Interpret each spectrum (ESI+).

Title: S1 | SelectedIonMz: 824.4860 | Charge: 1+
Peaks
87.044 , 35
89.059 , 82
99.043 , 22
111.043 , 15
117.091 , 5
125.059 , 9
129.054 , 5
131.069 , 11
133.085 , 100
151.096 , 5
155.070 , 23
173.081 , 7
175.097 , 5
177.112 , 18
Tentative composition C36H74NO19+. Confidence 0.59. Observed at 4.6 min.
Fragment ions: 87.044: C4H7O2+; 89.059: C4H9O2+; 99.043: C5H7O2+; 111.043: C6H7O2+; 117.091: C6H13O2+; 125.059: C7H9O2+; 129.054: C6H9O3+; 131.069: C6H11O3+; 133.085: C6H13O3+; 151.096: C6H15O4+; 155.070: C8H11O3+; 173.081: C8H13O4+; 175.097: C8H15O4+; 177.112: C8H17O4+
Possible structures for C36H70O19 [M+NH4]+ (probability): OCCOCCOCCOCCOCCOCCOCCOCCOC1COC2C(OCCOCCOCCOCCOCCOCCOCCO)COC12 (in silico) (0.09); OCCOCCOCCOCCOCCOCCOCCOCCOCCOC1COC2C(OCCOCCOCCOCCOCCOCCO)COC12 (in silico) (0.03); something else (0.88)

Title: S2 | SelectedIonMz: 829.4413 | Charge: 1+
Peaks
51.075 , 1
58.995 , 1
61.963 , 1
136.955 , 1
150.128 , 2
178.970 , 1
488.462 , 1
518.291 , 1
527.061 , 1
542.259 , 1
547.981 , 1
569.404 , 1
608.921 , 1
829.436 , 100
Tentative composition C36H70NaO19+. A better scan would help confirm this. Observed at 4.6 min.

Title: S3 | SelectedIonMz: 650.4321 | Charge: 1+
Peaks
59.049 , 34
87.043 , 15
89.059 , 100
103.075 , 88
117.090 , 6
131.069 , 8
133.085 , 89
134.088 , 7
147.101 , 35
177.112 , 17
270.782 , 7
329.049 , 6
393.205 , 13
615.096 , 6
C29H64NO14+; most likely C29H60O14 as [M+NH4]+. No structure assigned. Class: Organooxygen compounds. Confidence 0.88. Observed at 4.7 min.
Fragment ions: 59.049: C3H7O+; 87.043: C4H7O2+; 89.059: C4H9O2+; 103.075: C5H11O2+; 117.090: C6H13O2+; 131.069: C6H11O3+; 133.085: C6H13O3+; 147.101: C7H15O3+; 177.112: C8H17O4+

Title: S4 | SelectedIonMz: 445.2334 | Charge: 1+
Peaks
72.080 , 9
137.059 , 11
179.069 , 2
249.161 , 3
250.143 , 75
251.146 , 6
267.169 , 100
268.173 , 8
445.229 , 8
Tentatively JBIR-94, COc1cc(CCC(=O)NCCCCNC(=O)CCc2ccc(O)c(OC)c2)ccc1O (C24H32N2O6, [M+H]+). Class: Phenols. Confidence 0.69. Observed at 4.8 min.
Fragment ions: 72.080: C4H10N+; 137.059: C8H9O2+; 250.143: C14H20NO3+ (loss of C10H13NO3); 267.169: C14H23N2O3+ (loss of C10H10O3); 445.229: C24H33N2O6+ (precursor)
Possible structures for C24H32N2O6 [M+H]+ (probability): JBIR-94, COc1cc(CCC(=O)NCCCCNC(=O)CCc2ccc(O)c(OC)c2)ccc1O (0.69); something else (0.31)

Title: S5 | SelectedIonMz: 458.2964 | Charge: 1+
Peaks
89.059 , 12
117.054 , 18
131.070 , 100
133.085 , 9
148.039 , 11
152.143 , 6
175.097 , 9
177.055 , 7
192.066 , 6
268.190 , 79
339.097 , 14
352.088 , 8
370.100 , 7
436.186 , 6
Tentative composition C20H44NO10+. Confidence 0.51. Observed at 5.3 min.
Fragment ions: 89.059: C4H9O2+; 117.054: C5H9O3+; 131.070: C6H11O3+; 133.085: C6H13O3+; 152.143: C10H18N+; 175.097: C8H15O4+; 177.055: C10H9O3+

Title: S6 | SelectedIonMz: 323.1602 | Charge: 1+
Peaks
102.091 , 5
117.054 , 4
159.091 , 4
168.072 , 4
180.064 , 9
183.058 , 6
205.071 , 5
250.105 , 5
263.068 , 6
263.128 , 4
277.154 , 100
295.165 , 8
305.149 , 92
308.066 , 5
C16H23N2O5+; most likely C16H22N2O5 as [M+H]+. No structure assigned. Confidence 0.84. Observed at 5.3 min.
Fragment ions: 102.091: C5H12NO+; 117.054: C5H9O3+; 180.064: C9H10NO3+ (loss of C7H13NO2); 277.154: C15H21N2O3+ (loss of CH2O2); 295.165: C15H23N2O4+ (loss of CO); 305.149: C16H21N2O4+ (loss of H2O)

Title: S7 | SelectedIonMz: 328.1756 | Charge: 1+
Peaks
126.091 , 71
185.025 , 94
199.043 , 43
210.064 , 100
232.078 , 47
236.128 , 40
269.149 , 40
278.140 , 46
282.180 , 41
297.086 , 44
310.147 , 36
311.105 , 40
Tentative composition C16H26NO6+. A better scan would help confirm this. Observed at 5.6 min.

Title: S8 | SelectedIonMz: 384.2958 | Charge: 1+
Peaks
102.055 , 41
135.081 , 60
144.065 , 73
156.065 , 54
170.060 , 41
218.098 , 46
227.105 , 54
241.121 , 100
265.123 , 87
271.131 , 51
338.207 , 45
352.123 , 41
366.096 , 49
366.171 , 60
By mass alone: 156.065 C7H10NO3+, 144.065 C6H10NO3+, 102.055 C4H8NO2+. Observed at 5.8 min.

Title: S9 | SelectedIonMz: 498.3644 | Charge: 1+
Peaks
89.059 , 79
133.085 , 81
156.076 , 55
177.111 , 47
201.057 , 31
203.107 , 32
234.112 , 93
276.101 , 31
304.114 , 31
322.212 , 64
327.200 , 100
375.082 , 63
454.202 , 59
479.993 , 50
Tentative composition C24H52NO9+. This spectrum alone may not be enough to confirm it. Observed at 5.9 min.

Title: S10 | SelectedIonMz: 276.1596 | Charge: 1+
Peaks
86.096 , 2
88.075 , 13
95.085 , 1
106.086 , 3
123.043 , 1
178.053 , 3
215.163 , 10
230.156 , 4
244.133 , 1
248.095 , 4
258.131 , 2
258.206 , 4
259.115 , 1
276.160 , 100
C16H22NO3+; most likely C16H21NO3 as [M+H]+. No structure assigned. Observed at 5.9 min.

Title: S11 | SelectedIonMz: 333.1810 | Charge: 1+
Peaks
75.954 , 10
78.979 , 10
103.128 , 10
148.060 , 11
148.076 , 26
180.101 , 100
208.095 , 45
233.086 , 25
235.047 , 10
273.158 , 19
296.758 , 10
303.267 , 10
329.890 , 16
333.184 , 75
C18H25N2O4+; most likely C18H24N2O4 as [M+H]+. No structure assigned. Confidence 0.75. Observed at 6.0 min.
Fragment ions: 148.060: C5H10NO4+ (loss of C13H15N); 148.076: C9H10NO+ (loss of C9H15NO3); 180.101: C10H14NO2+ (loss of C8H11NO2); 273.158: C16H21N2O2+ (loss of C2H4O2)

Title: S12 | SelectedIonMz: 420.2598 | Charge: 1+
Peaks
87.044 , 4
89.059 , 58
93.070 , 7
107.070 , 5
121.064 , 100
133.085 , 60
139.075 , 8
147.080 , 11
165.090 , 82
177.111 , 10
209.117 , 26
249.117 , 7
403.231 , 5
Likely OCCOCCOCCOCCOCCOCCOCCOc1ccccc1 (C20H34O8, [M+NH4]+). Class: Phenol ethers. Confidence 0.78. Observed at 6.0 min.
Fragment ions: 87.044: C4H7O2+; 89.059: C4H9O2+; 93.070: C7H9+; 107.070: C4H11O3+; 121.064: C8H9O+; 133.085: C6H13O3+; 139.075: C8H11O2+; 147.080: C10H11O+; 165.090: C10H13O2+; 177.111: C8H17O4+; 209.117: C12H17O3+; 403.231: C20H35O8+ (loss of NH3)
Possible structures for C20H34O8 [M+NH4]+ (probability): OCCOCCOCCOCCOCCOCCOCCOc1ccccc1 (0.78); something else (0.22)

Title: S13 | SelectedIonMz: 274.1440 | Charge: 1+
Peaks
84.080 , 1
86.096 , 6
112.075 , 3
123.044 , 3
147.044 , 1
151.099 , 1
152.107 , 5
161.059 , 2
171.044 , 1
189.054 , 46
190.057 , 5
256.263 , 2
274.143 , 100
Tentatively O=C(C=CC=Cc1ccc(O)c(O)c1)N1CCCCC1 (C16H19NO3, [M+H]+). Confidence 0.66. Observed at 6.0 min.
Fragment ions: 86.096: C5H12N+ (loss of C11H8O3); 112.075: C6H10NO+ (loss of C10H10O2); 123.044: C7H7O2+ (loss of C9H13NO); 152.107: C9H14NO+ (loss of C7H6O2); 161.059: C10H9O2+ (loss of C6H11NO); 189.054: C11H9O3+ (loss of C5H11N); 274.143: C16H20NO3+ (precursor)
Possible structures for C16H19NO3 [M+H]+ (probability): O=C(C=CC=Cc1ccc(O)c(O)c1)N1CCCCC1 (0.66); something else (0.34)

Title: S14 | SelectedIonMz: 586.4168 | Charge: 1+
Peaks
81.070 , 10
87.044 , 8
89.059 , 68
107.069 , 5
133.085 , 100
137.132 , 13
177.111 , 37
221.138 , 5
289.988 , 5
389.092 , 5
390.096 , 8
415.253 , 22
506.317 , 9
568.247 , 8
Tentative composition C28H60NO11+. This ion alone may not settle the call. Confidence 0.67. Observed at 6.1 min.
Fragment ions: 81.070: C6H9+; 87.044: C4H7O2+; 89.059: C4H9O2+; 107.069: C4H11O3+; 133.085: C6H13O3+; 137.132: C10H17+; 177.111: C8H17O4+; 221.138: C10H21O5+

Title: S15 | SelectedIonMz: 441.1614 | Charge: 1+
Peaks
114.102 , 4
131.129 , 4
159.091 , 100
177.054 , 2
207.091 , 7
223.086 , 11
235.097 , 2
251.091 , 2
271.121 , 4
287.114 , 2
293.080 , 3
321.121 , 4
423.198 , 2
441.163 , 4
C22H24ClN6O2+; most likely C22H23ClN6O2 as [M+H]+. No structure assigned. Class: Azoles. What was isolated is the M+2 isotope of that ion. Confidence 0.82. Observed at 6.2 min.

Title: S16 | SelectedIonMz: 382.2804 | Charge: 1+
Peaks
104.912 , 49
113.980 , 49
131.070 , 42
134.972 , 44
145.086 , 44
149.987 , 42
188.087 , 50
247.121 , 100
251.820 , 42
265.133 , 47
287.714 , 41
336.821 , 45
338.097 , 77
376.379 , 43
Composition C18H40NO7+; not identified further. A better scan would help confirm this. Observed at 6.2 min.

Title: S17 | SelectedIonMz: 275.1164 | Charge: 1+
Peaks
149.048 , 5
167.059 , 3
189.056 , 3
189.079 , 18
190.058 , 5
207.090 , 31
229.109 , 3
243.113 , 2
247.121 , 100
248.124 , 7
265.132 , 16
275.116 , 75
Reads as calcium adduct ion (CaC11H23O5+). Confidence 0.71. Observed at 6.2 min.

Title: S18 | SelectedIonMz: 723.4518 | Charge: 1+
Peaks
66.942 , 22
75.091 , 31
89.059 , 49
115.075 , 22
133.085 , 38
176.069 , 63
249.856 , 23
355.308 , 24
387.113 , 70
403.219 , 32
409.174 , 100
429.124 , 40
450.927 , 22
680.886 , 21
By mass alone: 133.085 C6H13O3+, 115.075 C6H11O2+, 89.059 C4H9O2+, 75.091 C3H11N2+. Observed at 6.3 min.

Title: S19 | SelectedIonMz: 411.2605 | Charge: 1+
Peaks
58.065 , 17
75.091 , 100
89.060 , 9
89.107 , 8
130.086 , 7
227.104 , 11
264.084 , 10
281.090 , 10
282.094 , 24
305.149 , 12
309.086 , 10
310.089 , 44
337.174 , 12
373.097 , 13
Tentative composition C20H35N4O5+. Confidence 0.51. Observed at 6.4 min.
Fragment ions: 58.065: C3H8N+; 75.091: C3H11N2+; 89.107: C4H13N2+; 130.086: C6H12NO2+; 337.174: C17H25N2O5+ (loss of C3H10N2)

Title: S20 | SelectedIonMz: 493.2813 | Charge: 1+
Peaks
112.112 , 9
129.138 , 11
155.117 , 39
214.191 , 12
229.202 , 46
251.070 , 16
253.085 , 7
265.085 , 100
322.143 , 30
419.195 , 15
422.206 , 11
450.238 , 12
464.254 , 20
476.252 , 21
Tentatively O=C1CC2NCCCNCCCCN(CCCN1)C(=O)C1c3c(cccc32)OC1c1ccc(O)cc1 or a related isomer (C28H36N4O4, [M+H]+). Confidence 0.51. Observed at 6.5 min.
Fragment ions: 112.112: C7H14N+; 129.138: C7H17N2+; 155.117: C8H15N2O+; 214.191: C11H24N3O+; 229.202: C11H25N4O+; 253.085: C16H13O3+; 265.085: C17H13O3+; 322.143: C20H20NO3+ (loss of C8H17N3O); 419.195: C25H27N2O4+ (loss of C3H10N2); 422.206: C24H28N3O4+ (loss of C4H9N); 450.238: C26H32N3O4+ (loss of C2H5N); 476.252: C28H34N3O4+ (loss of NH3)
Possible structures for C28H36N4O4 [M+H]+ (probability): O=C1C2c3cc(ccc3OC2c2ccc(O)cc2)C2CC(O)=NCCCN1CCCCNCCCN2 (0.27); O=C1CC2NCCCNCCCCN(CCCN1)C(=O)C=Cc1ccc(O)c(c1)Oc1ccc2cc1 (0.15); O=C1CC2NCCCNCCCCN(CCCN1)C(=O)C1c3c(cccc32)OC1c1ccc(O)cc1 (0.14); something else (0.44)

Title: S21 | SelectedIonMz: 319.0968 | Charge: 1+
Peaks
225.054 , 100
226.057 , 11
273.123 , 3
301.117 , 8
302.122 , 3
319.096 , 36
Tentatively Phenolphthalein, O=C1OC(c2ccc(O)cc2)(c2ccc(O)cc2)c2ccccc21 (C20H14O4, [M+H]+). Confidence 0.55. Observed at 6.5 min.
Fragment ions: 225.054: C14H9O3+ (loss of C6H6O); 319.096: C20H15O4+ (precursor)
Possible structures for C20H14O4 [M+H]+ (probability): Phenolphthalein, O=C1OC(c2ccc(O)cc2)(c2ccc(O)cc2)c2ccccc21 (0.55); Diphenyl-phthalate, O=C(Oc1ccccc1)c1ccccc1C(=O)Oc1ccccc1 (0.04); something else (0.41)

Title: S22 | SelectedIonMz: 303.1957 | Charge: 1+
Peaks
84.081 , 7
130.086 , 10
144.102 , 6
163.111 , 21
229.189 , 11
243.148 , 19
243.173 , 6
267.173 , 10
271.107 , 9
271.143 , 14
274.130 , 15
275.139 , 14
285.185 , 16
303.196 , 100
Neutral losses: H2O to 285.185, 2 H2O to 267.173, C2H4O2 to 243.173. By mass alone: 163.111 C11H15O+, 84.081 C5H10N+. Observed at 6.6 min.

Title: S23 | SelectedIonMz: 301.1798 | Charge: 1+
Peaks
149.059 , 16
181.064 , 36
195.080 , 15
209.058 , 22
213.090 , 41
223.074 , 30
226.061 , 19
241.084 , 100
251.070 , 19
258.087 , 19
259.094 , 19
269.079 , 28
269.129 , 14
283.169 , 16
Composition C19H25O3+; not identified further. Observed at 6.6 min.

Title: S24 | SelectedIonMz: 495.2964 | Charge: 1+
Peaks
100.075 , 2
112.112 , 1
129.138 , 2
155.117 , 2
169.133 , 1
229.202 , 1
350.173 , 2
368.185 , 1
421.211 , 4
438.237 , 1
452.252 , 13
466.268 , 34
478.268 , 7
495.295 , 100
C28H39N4O4+; most likely C28H38N4O4 as [M+H]+. No structure assigned. Class: Macrolactams. Confidence 0.72. Observed at 6.7 min.
Fragment ions: 100.075: C5H10NO+; 129.138: C7H17N2+; 155.117: C8H15N2O+; 229.202: C11H25N4O+; 350.173: C22H24NO3+ (loss of C6H15N3O); 421.211: C25H29N2O4+ (loss of C3H10N2); 452.252: C26H34N3O4+ (loss of C2H5N); 466.268: C27H36N3O4+ (loss of CH3N); 478.268: C28H36N3O4+ (loss of NH3); 495.295: C28H39N4O4+ (precursor)
Possible structures for C28H38N4O4 [M+H]+ (probability): O=C1CC2NCCCNCCCCN(CCCN1)C(=O)CCc1ccc(O)c(c1)Oc1ccc2cc1 (in silico) (0.17); something else (0.83)

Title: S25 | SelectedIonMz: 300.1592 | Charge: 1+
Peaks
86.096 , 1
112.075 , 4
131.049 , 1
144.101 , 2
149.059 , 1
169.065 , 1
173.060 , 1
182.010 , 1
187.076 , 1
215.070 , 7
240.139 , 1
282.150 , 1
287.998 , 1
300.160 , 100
Tentative formulas, best first: C18H22NO3+ (score 0.88, explains 41%). Top candidate: [M+H]+ of C18H21NO3. Under C18H22NO3+: assigned ions: 215.070 C13H11O3+, 187.076 C12H11O2+, 173.060 C11H9O2+, 149.059 C9H9O2+, 144.101 C7H14NO2+, 131.049 C9H7O+, 112.075 C6H10NO+, 86.096 C5H12N+. Observed at 6.9 min.

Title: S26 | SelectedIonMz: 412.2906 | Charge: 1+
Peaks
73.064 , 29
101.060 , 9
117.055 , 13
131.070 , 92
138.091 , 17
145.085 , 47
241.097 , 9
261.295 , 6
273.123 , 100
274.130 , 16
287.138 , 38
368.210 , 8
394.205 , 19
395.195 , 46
Tentative composition C19H42NO8+. A better scan would help confirm this. Observed at 7.0 min.

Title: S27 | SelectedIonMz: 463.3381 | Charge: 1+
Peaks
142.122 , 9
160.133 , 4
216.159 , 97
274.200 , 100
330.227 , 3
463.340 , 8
Tentative formulas, best first: C23H47N2O7+ (score 0.79, explains 89%). Under C23H47N2O7+: main product ions: 274.200 C14H28NO4+, 216.159 C11H22NO3+, 142.122 C8H16NO+. Observed at 7.1 min.

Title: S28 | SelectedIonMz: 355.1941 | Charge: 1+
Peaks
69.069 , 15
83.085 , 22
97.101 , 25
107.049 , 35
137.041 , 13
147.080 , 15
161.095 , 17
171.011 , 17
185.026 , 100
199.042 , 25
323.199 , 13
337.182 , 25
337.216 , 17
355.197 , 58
Neutral losses: H2O to 337.182. Tentative formulas, best first: C19H31O4S+ (score 0.89, explains 84%). Under C19H31O4S+: assigned ions: 337.182 C19H29O3S+, 199.042 C9H11O3S+, 185.026 C8H9O3S+, 171.011 C7H7O3S+, 161.095 C11H13O+, 147.080 C10H11O+, 137.041 C8H9S+, 107.049 C7H7O+, 97.101 C7H13+, 83.085 C6H11+, 69.069 C5H9+. Observed at 7.2 min.

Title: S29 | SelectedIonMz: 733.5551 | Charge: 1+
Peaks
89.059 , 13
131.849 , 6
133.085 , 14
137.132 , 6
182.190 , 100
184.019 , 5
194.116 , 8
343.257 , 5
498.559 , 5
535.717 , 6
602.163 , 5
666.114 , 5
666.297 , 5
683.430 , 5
By mass alone: 137.132 C10H17+, 133.085 C6H13O3+, 89.059 C4H9O2+. Observed at 7.2 min.

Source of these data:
Source given for the study: environmental samples
Acquired on: LTQ Orbitrap Elite
Study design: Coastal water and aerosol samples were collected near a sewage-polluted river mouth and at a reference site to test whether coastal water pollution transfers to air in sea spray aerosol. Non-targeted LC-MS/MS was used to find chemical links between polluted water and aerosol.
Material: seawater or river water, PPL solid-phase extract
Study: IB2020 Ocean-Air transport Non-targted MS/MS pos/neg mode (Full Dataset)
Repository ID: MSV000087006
